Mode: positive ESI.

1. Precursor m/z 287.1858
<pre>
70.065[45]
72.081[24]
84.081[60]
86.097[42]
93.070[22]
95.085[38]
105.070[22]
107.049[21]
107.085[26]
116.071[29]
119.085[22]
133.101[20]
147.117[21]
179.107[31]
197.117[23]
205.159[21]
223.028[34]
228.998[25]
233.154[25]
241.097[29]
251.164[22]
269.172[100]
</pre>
Losses from the precursor: 2 H2O to 251.164, 3 H2O to 233.154. Fragments with one fitting formula: 107.085 C8H11+, 95.085 C7H11+, 93.070 C7H9+, 86.097 C5H12N+, 84.081 C5H10N+, 72.081 C4H10N+, 70.065 C4H8N+. Often a marker: 86.097 (leucine or isoleucine immonium), 84.081 (lysine or pipecolate immonium), 70.065 (proline immonium); isomers are possible. No confident formula. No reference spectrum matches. Observed at 2.2 min.

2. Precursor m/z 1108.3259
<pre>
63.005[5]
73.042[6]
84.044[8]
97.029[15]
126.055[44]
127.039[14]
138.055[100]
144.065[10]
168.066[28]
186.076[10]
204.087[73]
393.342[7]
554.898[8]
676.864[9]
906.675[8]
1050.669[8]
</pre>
Fragments with one fitting formula: 168.066 C8H10NO3+, 144.065 C6H10NO3+, 84.044 C4H6NO+. No confident formula. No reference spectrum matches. Observed at 1.1 min.

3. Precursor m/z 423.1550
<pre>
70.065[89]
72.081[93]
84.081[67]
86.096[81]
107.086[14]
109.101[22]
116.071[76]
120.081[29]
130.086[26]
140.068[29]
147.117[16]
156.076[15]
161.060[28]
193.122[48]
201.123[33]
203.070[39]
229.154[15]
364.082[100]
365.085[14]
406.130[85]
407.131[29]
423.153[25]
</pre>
Best ion formula, uncertain: C23H23N2O6+. Observed at 2.6 min.
Fragment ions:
- 423.153 C23H23N2O6+ (precursor)
- 406.130 C23H20NO6+
- 364.082 C20H14NO6+
- 203.070 C12H11O3+
- 193.122 C12H17O2+
- 161.060 C10H9O2+
- 147.117 C11H15+
- 130.086 C6H12NO2+
- 120.081 C8H10N+
- 116.071 C5H10NO2+
- 109.101 C8H13+
- 107.086 C8H11+
- 86.096 C5H12N+
- 84.081 C5H10N+
- 72.081 C4H10N+
- 70.065 C4H8N+

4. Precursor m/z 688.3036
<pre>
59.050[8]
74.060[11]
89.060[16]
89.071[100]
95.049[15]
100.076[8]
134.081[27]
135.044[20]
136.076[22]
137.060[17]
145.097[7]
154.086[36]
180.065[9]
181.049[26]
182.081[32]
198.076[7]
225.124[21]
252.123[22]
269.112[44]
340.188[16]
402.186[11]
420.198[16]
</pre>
Fragments with one fitting formula: 145.097 C6H13N2O2+, 134.081 C5H12NO3+, 89.071 C3H9N2O+, 89.060 C4H9O2+, 74.060 C3H8NO+, 59.050 C3H7O+. Often a marker: 89.060 (polyethylene glycol unit); isomers are possible. No confident formula. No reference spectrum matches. Observed at 0.5 min.

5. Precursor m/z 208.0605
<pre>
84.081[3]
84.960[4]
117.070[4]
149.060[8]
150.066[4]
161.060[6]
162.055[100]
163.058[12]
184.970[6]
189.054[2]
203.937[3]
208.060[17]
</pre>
C10H10NO4+; most likely C10H9NO4 as [M+H]+. No structure assigned. Observed at 1.4 min.
Fragment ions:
- 208.060 C10H10NO4+ (precursor)
- 162.055 C9H8NO2+
- 149.060 C9H9O2+

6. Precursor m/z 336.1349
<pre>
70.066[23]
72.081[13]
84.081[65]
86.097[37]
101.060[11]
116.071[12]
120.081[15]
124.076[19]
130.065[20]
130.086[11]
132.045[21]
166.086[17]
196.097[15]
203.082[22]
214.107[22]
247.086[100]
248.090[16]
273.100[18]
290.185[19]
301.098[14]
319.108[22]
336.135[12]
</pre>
Losses from the precursor: NH3 to 319.108, H2O + NH3 to 301.098. Fragments with one fitting formula: 130.065 C9H8N+, 120.081 C8H10N+, 116.071 C5H10NO2+, 86.097 C5H12N+, 84.081 C5H10N+, 72.081 C4H10N+, 70.066 C4H8N+. Often a marker: 130.065 (indole methylene), 86.097 (leucine or isoleucine immonium), 84.081 (lysine or pipecolate immonium); isomers are possible. No confident formula. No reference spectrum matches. Observed at 2.3 min.

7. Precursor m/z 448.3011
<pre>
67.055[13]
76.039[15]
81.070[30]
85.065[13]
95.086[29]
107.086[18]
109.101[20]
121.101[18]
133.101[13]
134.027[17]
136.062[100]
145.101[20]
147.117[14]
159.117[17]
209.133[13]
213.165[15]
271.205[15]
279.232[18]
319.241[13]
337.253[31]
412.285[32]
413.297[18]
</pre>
Fragments with one fitting formula: 159.117 C12H15+, 147.117 C11H15+, 145.101 C11H13+, 133.101 C10H13+, 109.101 C8H13+, 107.086 C8H11+, 95.086 C7H11+, 81.070 C6H9+, 76.039 C2H6NO2+, 67.055 C5H7+. No confident formula. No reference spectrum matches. Observed at 3.4 min.

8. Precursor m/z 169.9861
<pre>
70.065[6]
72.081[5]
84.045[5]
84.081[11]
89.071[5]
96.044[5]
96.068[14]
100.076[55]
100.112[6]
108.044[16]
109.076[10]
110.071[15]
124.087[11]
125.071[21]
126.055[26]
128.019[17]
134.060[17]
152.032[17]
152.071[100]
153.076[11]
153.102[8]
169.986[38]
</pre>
No confident formula. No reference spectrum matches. Observed at 0.3 min.

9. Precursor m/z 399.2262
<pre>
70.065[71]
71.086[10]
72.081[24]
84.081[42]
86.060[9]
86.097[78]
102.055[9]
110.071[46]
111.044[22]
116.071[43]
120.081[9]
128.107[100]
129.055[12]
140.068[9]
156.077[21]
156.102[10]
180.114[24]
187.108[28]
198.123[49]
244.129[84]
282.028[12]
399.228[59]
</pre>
Fragments with one fitting formula: 120.081 C8H10N+, 116.071 C5H10NO2+, 102.055 C4H8NO2+, 86.097 C5H12N+, 86.060 C4H8NO+, 84.081 C5H10N+, 72.081 C4H10N+, 71.086 C5H11+, 70.065 C4H8N+. Often a marker: 86.097 (leucine or isoleucine immonium), 84.081 (lysine or pipecolate immonium), 70.065 (proline immonium); isomers are possible. No confident formula. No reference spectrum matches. Observed at 1.5 min.

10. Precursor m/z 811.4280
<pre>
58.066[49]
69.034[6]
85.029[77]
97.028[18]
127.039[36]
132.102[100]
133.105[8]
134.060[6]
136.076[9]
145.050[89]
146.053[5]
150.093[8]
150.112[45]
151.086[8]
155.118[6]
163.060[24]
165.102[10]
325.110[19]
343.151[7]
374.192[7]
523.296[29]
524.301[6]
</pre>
Fragments with one fitting formula: 150.112 C6H16NO3+, 85.029 C4H5O2+, 69.034 C4H5O+, 58.066 C3H8N+. No confident formula. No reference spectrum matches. Observed at 0.4 min.

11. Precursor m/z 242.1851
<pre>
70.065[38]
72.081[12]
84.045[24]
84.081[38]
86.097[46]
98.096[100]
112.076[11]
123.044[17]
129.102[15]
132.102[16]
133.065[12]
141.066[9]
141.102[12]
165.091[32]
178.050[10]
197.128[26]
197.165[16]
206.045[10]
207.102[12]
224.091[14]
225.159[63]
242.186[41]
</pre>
Best ion formula, uncertain: C12H24N3O2+. This scan alone may not settle the call. Observed at 0.7 min.
Fragment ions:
- 242.186 C12H24N3O2+ (precursor)
- 225.159 C12H21N2O2+
- 197.165 C11H21N2O+
- 197.128 C10H17N2O2+
- 141.102 C7H13N2O+
- 141.066 C6H9N2O2+
- 133.065 C9H9O+
- 132.102 C6H14NO2+
- 129.102 C6H13N2O+
- 123.044 C7H7O2+
- 112.076 C6H10NO+
- 98.096 C6H12N+
- 86.097 C5H12N+
- 84.081 C5H10N+
- 84.045 C4H6NO+
- 72.081 C4H10N+
- 70.065 C4H8N+

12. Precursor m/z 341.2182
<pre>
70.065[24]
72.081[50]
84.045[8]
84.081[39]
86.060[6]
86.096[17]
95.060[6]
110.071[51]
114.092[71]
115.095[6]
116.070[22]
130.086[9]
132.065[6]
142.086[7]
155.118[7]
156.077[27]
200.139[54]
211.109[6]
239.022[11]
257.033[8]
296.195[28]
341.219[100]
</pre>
C16H29N4O4+; most likely C16H28N4O4 as [M+H]+. No structure assigned. Observed at 0.7 min.
Fragment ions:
- 341.219 C16H29N4O4+ (precursor)
- 296.195 C15H26N3O3+
- 211.109 C10H15N2O3+
- 200.139 C9H18N3O2+
- 156.077 C6H10N3O2+
- 155.118 C8H15N2O+
- 142.086 C7H12NO2+
- 132.065 C5H10NO3+
- 130.086 C6H12NO2+
- 116.070 C5H10NO2+
- 114.092 C6H12NO+
- 110.071 C5H8N3+
- 95.060 C5H7N2+
- 86.096 C5H12N+
- 86.060 C4H8NO+
- 84.081 C5H10N+
- 84.045 C4H6NO+
- 72.081 C4H10N+
- 70.065 C4H8N+

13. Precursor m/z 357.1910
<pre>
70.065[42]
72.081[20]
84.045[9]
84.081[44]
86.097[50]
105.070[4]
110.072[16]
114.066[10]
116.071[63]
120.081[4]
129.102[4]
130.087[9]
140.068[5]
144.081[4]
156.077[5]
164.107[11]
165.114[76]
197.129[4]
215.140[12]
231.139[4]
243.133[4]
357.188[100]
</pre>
Fragments with one fitting formula: 144.081 C10H10N+, 130.087 C6H12NO2+, 120.081 C8H10N+, 116.071 C5H10NO2+, 86.097 C5H12N+, 84.081 C5H10N+, 84.045 C4H6NO+, 72.081 C4H10N+, 70.065 C4H8N+. Often a marker: 86.097 (leucine or isoleucine immonium), 84.081 (lysine or pipecolate immonium), 70.065 (proline immonium); isomers are possible. Formula candidates: C19H25N4O3+, score 0.21. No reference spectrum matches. Observed at 2.0 min.

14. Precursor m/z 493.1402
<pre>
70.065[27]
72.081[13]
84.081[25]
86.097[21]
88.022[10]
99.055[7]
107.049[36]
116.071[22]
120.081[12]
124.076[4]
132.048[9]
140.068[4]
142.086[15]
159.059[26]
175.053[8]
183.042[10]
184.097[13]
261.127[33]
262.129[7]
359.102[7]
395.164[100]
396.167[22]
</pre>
C19H30N2O9PS+; most likely C19H29N2O9PS as [M+H]+. No structure assigned. Class: Carboxylic acids and derivatives. Observed at 2.4 min.
Candidates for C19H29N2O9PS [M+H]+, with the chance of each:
- CC(C)(COP(=O)(O)O)C(O)C(=O)NCCC(=O)NCCSC(=O)Cc1ccc(O)cc1 (in silico) (0.19)
- something else (0.81)
Fragment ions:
- 395.164 C19H27N2O5S+
- 184.097 C9H14NO3+
- 183.042 C5H12O5P+
- 159.059 C6H11N2OS+
- 142.086 C7H12NO2+
- 132.048 C5H10NOS+
- 120.081 C8H10N+
- 116.071 C5H10NO2+
- 107.049 C7H7O+
- 99.055 C4H7N2O+
- 88.022 C3H6NS+
- 86.097 C5H12N+
- 84.081 C5H10N+
- 72.081 C4H10N+
- 70.065 C4H8N+

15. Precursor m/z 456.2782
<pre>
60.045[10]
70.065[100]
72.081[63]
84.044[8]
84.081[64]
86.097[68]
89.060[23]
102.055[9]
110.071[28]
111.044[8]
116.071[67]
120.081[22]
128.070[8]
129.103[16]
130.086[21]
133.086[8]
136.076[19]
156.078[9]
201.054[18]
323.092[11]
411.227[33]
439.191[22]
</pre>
Fragments with one fitting formula: 136.076 C8H10NO+, 129.103 C6H13N2O+, 120.081 C8H10N+, 116.071 C5H10NO2+, 102.055 C4H8NO2+, 89.060 C4H9O2+, 86.097 C5H12N+, 84.081 C5H10N+, 84.044 C4H6NO+, 72.081 C4H10N+, 70.065 C4H8N+, 60.045 C2H6NO+. Often a marker: 136.076 (tyrosine immonium), 120.081 (phenylalanine immonium), 89.060 (polyethylene glycol unit); isomers are possible. No confident formula. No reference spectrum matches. Observed at 2.0 min.

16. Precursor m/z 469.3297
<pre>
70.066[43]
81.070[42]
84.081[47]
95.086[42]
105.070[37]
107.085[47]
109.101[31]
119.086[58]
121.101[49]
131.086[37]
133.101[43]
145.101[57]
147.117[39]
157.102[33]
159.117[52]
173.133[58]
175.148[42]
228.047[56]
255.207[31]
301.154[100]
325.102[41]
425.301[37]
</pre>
Fragments with one fitting formula: 173.133 C13H17+, 159.117 C12H15+, 157.102 C12H13+, 147.117 C11H15+, 145.101 C11H13+, 133.101 C10H13+, 131.086 C10H11+, 119.086 C9H11+, 109.101 C8H13+, 107.085 C8H11+, 105.070 C8H9+, 95.086 C7H11+, 84.081 C5H10N+, 81.070 C6H9+, 70.066 C4H8N+. Often a marker: 84.081 (lysine or pipecolate immonium), 70.066 (proline immonium); isomers are possible. No confident formula. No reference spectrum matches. Observed at 3.7 min.

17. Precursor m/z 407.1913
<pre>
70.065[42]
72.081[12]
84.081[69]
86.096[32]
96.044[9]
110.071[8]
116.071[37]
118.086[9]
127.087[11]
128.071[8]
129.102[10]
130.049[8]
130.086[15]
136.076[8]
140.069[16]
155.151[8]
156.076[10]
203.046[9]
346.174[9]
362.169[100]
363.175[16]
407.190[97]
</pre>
Losses from the precursor: CH3NO to 362.169. Fragments with one fitting formula: 156.076 C6H10N3O2+, 118.086 C5H12NO2+, 116.071 C5H10NO2+, 86.096 C5H12N+, 84.081 C5H10N+, 72.081 C4H10N+, 70.065 C4H8N+. Often a marker: 86.096 (leucine or isoleucine immonium), 84.081 (lysine or pipecolate immonium), 70.065 (proline immonium); isomers are possible. No confident formula. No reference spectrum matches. Observed at 0.7 min.

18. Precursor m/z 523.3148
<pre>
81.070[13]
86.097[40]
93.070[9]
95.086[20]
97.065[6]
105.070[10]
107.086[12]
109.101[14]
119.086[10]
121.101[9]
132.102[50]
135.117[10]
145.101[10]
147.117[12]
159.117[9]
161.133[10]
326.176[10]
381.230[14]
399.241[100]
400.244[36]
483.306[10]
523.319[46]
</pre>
Fragments with one fitting formula: 161.133 C12H17+, 159.117 C12H15+, 147.117 C11H15+, 145.101 C11H13+, 135.117 C10H15+, 119.086 C9H11+, 109.101 C8H13+, 107.086 C8H11+, 105.070 C8H9+, 95.086 C7H11+, 93.070 C7H9+, 86.097 C5H12N+, 81.070 C6H9+. Often a marker: 86.097 (leucine or isoleucine immonium); isomers are possible. No confident formula. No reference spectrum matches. Observed at 4.2 min.

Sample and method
Species: Mus musculus
Instrument: Q Exactive
Study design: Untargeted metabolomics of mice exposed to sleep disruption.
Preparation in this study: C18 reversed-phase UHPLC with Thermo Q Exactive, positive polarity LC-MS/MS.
Strain: C57BL/6N
Treatment: sleep disruption (group not specified)
Method: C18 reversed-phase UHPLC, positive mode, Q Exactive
Title: ONR MouseStudy
Tags: Sleep disruption
MassIVE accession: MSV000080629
